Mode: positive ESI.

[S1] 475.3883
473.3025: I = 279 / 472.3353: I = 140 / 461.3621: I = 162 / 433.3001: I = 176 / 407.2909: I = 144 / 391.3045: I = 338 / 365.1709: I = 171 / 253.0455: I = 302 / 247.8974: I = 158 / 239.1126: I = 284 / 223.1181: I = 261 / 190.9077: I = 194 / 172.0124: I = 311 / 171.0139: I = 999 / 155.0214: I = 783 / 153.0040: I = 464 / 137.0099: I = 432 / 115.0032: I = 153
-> By mass alone: 115.0032 C4H3O4+. Formula: undetermined. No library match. Elutes at 528 s.

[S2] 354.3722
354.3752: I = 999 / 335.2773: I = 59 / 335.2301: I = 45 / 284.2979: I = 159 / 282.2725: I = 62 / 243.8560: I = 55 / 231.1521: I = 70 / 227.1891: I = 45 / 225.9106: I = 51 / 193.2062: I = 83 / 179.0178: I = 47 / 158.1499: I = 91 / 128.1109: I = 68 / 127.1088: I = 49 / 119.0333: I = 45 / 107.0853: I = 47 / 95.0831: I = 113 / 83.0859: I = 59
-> By mass alone: 107.0853 C8H11+, 83.0859 C6H11+. Formula: undetermined. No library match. Elutes at 518 s.

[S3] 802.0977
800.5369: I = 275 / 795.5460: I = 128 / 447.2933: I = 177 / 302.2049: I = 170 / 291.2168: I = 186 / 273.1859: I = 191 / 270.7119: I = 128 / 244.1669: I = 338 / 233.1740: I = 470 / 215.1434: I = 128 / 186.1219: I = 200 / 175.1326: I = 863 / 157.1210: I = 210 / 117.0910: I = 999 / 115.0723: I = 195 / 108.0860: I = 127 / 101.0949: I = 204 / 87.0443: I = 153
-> By mass alone: 117.0910 C6H13O2+, 87.0443 C4H7O2+. Formula: undetermined. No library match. Elutes at 526 s.

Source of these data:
MS platform: maXis
Sample metadata: run type: blank
Study: Danone fermentation study
